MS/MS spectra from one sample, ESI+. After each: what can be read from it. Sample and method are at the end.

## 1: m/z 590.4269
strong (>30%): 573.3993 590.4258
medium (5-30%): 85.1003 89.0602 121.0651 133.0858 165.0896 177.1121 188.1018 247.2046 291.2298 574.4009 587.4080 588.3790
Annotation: Ion C31H60NO9+, likely [M+NH4]+ of C31H56O9; structure open. Eluted at 384 s.
Chance of each structure for C31H56O9 [M+NH4]+: CCCCCCC(C)(C)c1ccc(OCCOCCOCCOCCOCCOCCOCCOCCO)cc1 0.19; CCCCCCCCCc1ccc(OCCOCCOCCOCCOCCOCCOCCOCCO)cc1 0.18; something else 0.63
Peak formulas, by exact mass: 85.1003 C6H13+; 121.0651 C8H9O+; 247.2046 C17H27O+; 291.2298 C19H31O2+; 573.3993 C31H57O9+; 590.4258 C31H60NO9+ precursor

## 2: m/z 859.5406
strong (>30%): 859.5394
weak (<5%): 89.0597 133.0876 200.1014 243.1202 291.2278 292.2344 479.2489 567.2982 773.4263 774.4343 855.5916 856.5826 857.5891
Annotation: Best ion formula, uncertain: C43H80NaO15+. Eluted at 378 s.

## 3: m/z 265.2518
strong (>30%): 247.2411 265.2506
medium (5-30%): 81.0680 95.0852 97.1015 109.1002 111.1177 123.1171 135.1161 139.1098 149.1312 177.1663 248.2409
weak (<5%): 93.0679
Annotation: Ion formula C18H33O+; adduct and structure open. Class: Fatty Acyls. Eluted at 387 s.
Peak formulas, by exact mass: 95.0852 C7H11+; 97.1015 C7H13+; 109.1002 C8H13+; 123.1171 C9H15+; 135.1161 C10H15+; 149.1312 C11H17+; 247.2411 C18H31+; 265.2506 C18H33O+ precursor

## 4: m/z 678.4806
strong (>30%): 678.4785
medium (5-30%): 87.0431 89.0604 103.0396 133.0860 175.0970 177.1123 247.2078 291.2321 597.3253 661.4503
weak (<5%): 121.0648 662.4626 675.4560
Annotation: Ion C35H68NO11+, likely [M+NH4]+ of C35H64O11; structure open. Class: Phenol ethers. Eluted at 381 s.
Chance of each structure for C35H64O11 [M+NH4]+: CCCCCCCCCc1ccc(OCCOCCOCCOCCOCCOCCOCCOCCOCCOCCO)cc1 0.44; CC(C)CCCCCCc1ccc(OCCOCCOCCOCCOCCOCCOCCOCCOCCOCCO)cc1 0.06; CCCCCCCCCc1ccccc1OCCOCCOCCOCCOCCOCCOCCOCCOCCOCCO 0.05; something else 0.45
Peak formulas, by exact mass: 87.0431 C4H7O2+; 89.0604 C4H9O2+; 103.0396 C4H7O3+; 121.0648 C8H9O+; 175.0970 C8H15O4+; 291.2321 C19H31O2+; 661.4503 C35H65O11+; 678.4785 C35H68NO11+ precursor

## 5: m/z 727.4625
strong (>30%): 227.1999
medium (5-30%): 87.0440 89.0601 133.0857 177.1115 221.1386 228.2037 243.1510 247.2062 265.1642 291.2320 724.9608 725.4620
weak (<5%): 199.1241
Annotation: Small ions: 89.0601 C4H9O2+, 87.0440 C4H7O2+. Possible markers: 89.0601 (polyethylene glycol unit). Candidate ion formulas, none certain: C39H67O12+ (69% of fragment height). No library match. Eluted at 371 s.

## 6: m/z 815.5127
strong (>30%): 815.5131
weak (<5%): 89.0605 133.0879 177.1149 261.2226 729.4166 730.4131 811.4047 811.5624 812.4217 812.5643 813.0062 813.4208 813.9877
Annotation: Best ion formula, uncertain: C41H76NaO14+. This ion alone may not settle the call. Eluted at 380 s.

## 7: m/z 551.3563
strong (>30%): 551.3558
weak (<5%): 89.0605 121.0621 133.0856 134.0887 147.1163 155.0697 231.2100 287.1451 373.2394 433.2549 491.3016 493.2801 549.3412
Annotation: Best ion formula, uncertain: C31H51O8+. This scan alone may not settle the call. Eluted at 385 s.

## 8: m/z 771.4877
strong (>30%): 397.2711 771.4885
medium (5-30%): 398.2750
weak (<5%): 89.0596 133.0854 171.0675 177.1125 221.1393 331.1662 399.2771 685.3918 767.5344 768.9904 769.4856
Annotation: [M+Na]+ of C39H72O13; best candidate, uncertain: CCCCCCCCCc1ccc(OCCOCCOCCOCCOCCOCCOCCOCCOCCOCCOCCOCCO)cc1. This ion alone may not settle the call. Eluted at 381 s.
Peak formulas, by exact mass: 89.0596 C4H9O2+; 771.4885 C39H72NaO13+ precursor

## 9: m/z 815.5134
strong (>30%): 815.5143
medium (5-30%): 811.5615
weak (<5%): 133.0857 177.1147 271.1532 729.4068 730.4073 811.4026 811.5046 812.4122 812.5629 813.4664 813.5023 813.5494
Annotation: Best ion formula, uncertain: C41H76NaO14+. This ion alone may not settle the call. Eluted at 379 s.

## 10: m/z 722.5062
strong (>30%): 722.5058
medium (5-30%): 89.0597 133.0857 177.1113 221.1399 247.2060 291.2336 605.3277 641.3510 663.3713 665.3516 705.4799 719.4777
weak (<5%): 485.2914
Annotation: Ion formula C37H72NO12+; adduct and structure open. Eluted at 380 s.

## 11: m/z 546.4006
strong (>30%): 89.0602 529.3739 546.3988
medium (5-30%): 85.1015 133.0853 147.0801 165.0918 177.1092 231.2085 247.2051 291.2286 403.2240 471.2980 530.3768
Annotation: Ion C29H56NO8+, likely [M+NH4]+ of C29H52O8; structure open. This scan alone may not settle the call. Eluted at 385 s.
Chance of each structure for C29H52O8 [M+NH4]+: CCCCCCCCCc1ccc(OCCOCCOCCOCCOCCOCCOCCO)cc1 0.31; CCCCCCCCCc1ccccc1OCCOCCOCCOCCOCCOCCOCCO 0.04; something else 0.65
Peak formulas, by exact mass: 85.1015 C6H13+; 147.0801 C10H11O+; 247.2051 C17H27O+; 529.3739 C29H53O8+; 546.3988 C29H56NO8+ precursor

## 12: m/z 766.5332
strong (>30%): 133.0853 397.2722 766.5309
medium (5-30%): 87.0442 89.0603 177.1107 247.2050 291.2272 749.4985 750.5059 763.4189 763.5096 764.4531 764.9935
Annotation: [M+NH4]+ of C39H72O13; best candidate, uncertain: CCCCCCCCCc1ccc(OCCOCCOCCOCCOCCOCCOCCOCCOCCOCCOCCOCCO)cc1. This scan alone may not settle the call. Eluted at 381 s.
Chance of each structure for C39H72O13 [M+NH4]+: CCCCCCCCCc1ccc(OCCOCCOCCOCCOCCOCCOCCOCCOCCOCCOCCOCCO)cc1 0.62; something else 0.38
Peak formulas, by exact mass: 87.0442 C4H7O2+; 89.0603 C4H9O2+; 247.2050 C17H27O+; 397.2722 C26H37O3+; 749.4985 C39H73O13+; 766.5309 C39H76NO13+ precursor

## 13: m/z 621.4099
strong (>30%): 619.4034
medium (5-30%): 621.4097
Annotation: Best ion formula, uncertain: C30H60NaO11+. What was isolated is the M+2 isotope of that ion. Eluted at 375 s.

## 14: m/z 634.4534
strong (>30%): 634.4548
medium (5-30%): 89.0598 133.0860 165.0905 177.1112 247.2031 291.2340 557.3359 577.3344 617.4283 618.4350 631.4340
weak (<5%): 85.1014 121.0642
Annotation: [M+NH4]+ of C33H60O10; best candidate, uncertain: Nonoxynol-9, CCCCCCCCCc1ccc(OCCOCCOCCOCCOCCOCCOCCOCCOCCO)cc1. This scan alone may not settle the call. Eluted at 382 s.
Chance of each structure for C33H60O10 [M+NH4]+: Nonoxynol-9, CCCCCCCCCc1ccc(OCCOCCOCCOCCOCCOCCOCCOCCOCCO)cc1 0.57; something else 0.43
Peak formulas, by exact mass: 85.1014 C6H13+; 89.0598 C4H9O2+; 121.0642 C8H9O+; 165.0905 C10H13O2+; 617.4283 C33H61O10+; 634.4548 C33H64NO10+ precursor

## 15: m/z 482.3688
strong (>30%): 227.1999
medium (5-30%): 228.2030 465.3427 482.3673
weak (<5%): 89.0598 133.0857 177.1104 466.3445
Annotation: [M+NH4]+ of C24H48O8; probably CCCCCCCCCCCC(=O)OCCOCCOCCOCCOCCOCCO or a near isomer. Class: Fatty Acyls. Eluted at 378 s.
Chance of each structure for C24H48O8 [M+NH4]+: CCCCCCCCCCCC(=O)OCCOCCOCCOCCOCCOCCO 0.77; something else 0.23
Peak formulas, by exact mass: 227.1999 C14H27O2+; 465.3427 C24H49O8+; 482.3673 C24H52NO8+ precursor

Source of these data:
Species: Homo sapiens
Instrument: maXis impact HD
Sample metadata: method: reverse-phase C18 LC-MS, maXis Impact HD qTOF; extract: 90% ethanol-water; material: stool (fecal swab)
Title: American Gut Phase 1 - Metabolomics
